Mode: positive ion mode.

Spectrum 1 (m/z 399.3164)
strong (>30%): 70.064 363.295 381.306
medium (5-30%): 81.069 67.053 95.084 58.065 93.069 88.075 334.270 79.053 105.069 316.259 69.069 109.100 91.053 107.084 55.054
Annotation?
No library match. No confident formula. Losses from the precursor: H2O to 381.306, 2 H2O to 363.295. Low-mass fragments fit 88.075 C4H10NO+, 70.064 C4H8N+, 69.069 C5H9+, 58.065 C3H8N+, 55.054 C4H7+. Commonly read as 70.064 (proline immonium), though other structures fit. RT = 329 s

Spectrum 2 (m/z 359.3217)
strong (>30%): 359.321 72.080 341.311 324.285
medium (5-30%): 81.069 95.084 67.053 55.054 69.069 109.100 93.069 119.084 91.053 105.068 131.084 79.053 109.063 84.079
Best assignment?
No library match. No confident formula. Losses from the precursor: H2O to 341.311, H2O + NH3 to 324.285. Low-mass fragments fit 72.080 C4H10N+, 69.069 C5H9+, 55.054 C4H7+. RT = 336 s

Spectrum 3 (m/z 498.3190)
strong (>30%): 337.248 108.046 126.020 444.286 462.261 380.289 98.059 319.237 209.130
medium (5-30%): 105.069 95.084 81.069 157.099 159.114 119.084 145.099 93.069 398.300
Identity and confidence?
Composition C23H49NO8P+; not identified further. Another ion of the same compound would help confirm this. RT = 327 s

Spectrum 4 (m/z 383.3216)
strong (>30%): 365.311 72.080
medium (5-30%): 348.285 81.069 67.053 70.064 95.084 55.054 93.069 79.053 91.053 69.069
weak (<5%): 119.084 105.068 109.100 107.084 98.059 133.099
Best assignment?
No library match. No confident formula. Losses from the precursor: H2O to 365.311, H2O + NH3 to 348.285. Low-mass fragments fit 72.080 C4H10N+, 70.064 C4H8N+, 69.069 C5H9+, 55.054 C4H7+. RT = 333 s

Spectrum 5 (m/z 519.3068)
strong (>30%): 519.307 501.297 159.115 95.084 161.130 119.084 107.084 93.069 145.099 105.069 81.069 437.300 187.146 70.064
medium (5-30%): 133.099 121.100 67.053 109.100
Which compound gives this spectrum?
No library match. No confident formula. Losses from the precursor: H2O to 501.297. Low-mass fragments fit 70.064 C4H8N+. Commonly read as 70.064 (proline immonium), though other structures fit. RT = 328 s

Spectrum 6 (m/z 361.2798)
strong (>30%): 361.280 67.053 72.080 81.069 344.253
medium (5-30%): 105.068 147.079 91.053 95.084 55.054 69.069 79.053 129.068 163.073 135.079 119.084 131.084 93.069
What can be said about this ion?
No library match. Tentative formulas, best first: C17H37N4O4+, score 0.17. Losses from the precursor: NH3 to 344.253. Low-mass fragments fit 72.080 C4H10N+, 69.069 C5H9+, 55.054 C4H7+. RT = 339 s

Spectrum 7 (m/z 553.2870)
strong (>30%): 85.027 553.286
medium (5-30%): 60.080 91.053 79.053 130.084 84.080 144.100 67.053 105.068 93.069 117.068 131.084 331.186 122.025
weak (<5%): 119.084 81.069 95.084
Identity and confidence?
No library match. No confident formula. Low-mass fragments fit 84.080 C5H10N+, 60.080 C3H10N+. RT = 334 s

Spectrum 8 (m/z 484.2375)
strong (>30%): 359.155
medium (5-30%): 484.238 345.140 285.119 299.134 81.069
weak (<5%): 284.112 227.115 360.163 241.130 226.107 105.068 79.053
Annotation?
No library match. Tentative formulas, best first: C20H38NO12+, score 0.23. RT = 329 s

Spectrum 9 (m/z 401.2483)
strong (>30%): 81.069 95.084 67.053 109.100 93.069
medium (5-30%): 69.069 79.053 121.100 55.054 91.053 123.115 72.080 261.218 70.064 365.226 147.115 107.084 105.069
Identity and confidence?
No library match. No confident formula. Losses from the precursor: 2 H2O to 365.226. Low-mass fragments fit 72.080 C4H10N+, 70.064 C4H8N+, 69.069 C5H9+, 55.054 C4H7+. Commonly read as 70.064 (proline immonium), though other structures fit. RT = 328 s

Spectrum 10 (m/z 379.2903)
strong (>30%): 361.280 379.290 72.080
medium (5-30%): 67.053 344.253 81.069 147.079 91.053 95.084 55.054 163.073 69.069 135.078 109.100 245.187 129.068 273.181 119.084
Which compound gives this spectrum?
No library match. No confident formula. Losses from the precursor: H2O to 361.280, H2O + NH3 to 344.253. Low-mass fragments fit 72.080 C4H10N+, 69.069 C5H9+, 55.054 C4H7+. RT = 335 s

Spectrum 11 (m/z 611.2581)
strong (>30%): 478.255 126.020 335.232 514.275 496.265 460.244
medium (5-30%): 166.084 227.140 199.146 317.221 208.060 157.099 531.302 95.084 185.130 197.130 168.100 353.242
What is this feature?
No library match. No confident formula. Losses from the precursor: SO3 to 531.302. RT = 339 s

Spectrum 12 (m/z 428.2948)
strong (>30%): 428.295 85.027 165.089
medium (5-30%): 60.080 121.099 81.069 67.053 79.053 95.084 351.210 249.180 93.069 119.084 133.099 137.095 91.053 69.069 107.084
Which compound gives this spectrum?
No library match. No confident formula. Low-mass fragments fit 69.069 C5H9+, 60.080 C3H10N+. RT = 328 s

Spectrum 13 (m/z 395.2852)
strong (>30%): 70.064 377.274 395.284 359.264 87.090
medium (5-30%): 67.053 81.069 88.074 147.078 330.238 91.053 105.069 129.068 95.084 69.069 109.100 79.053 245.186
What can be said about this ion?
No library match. No confident formula. Losses from the precursor: H2O to 377.274, 2 H2O to 359.264. Low-mass fragments fit 88.074 C4H10NO+, 87.090 C4H11N2+, 70.064 C4H8N+, 69.069 C5H9+. Commonly read as 70.064 (proline immonium), though other structures fit. RT = 327 s

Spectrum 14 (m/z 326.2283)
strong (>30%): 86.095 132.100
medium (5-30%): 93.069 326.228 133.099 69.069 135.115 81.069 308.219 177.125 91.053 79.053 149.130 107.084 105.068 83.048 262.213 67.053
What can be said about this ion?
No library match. No confident formula. Losses from the precursor: H2O to 308.219. Low-mass fragments fit 86.095 C5H12N+, 69.069 C5H9+. Commonly read as 86.095 (leucine or isoleucine immonium), though other structures fit. RT = 338 s

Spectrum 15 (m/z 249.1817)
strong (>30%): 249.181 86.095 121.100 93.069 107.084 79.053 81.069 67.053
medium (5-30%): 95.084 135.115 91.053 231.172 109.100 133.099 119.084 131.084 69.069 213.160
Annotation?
Ion formula probably C11H25N2O4+. The call may need more than this one scan. (p = 0.65). RT = 328 s.
Annotated peaks: 67.053 C5H7+ (loss of C6H18N2O4); 69.069 C5H9+ (loss of C6H16N2O4); 79.053 C6H7+ (loss of C5H18N2O4); 81.069 C6H9+ (loss of C5H16N2O4); 86.095 C5H12N+ (loss of C6H13NO4); 91.053 C7H7+ (loss of C4H18N2O4); 93.069 C7H9+ (loss of C4H16N2O4); 95.084 C7H11+ (loss of C4H14N2O4); 107.084 C8H11+ (loss of C3H14N2O4); 109.100 C8H13+ (loss of C3H12N2O4); 119.084 C9H11+ (loss of C2H14N2O4); 213.160 C11H21N2O2+ (loss of 2 H2O); 231.172 C11H23N2O3+ (loss of H2O); 249.181 C11H25N2O4+ precursor

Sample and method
Species: Mus musculus
MS platform: Q Exactive
Material: feces
Strain: C57BL/6J
Method: Q Exactive
Title: Hyperglycemic Gut Antibiotic Resilience
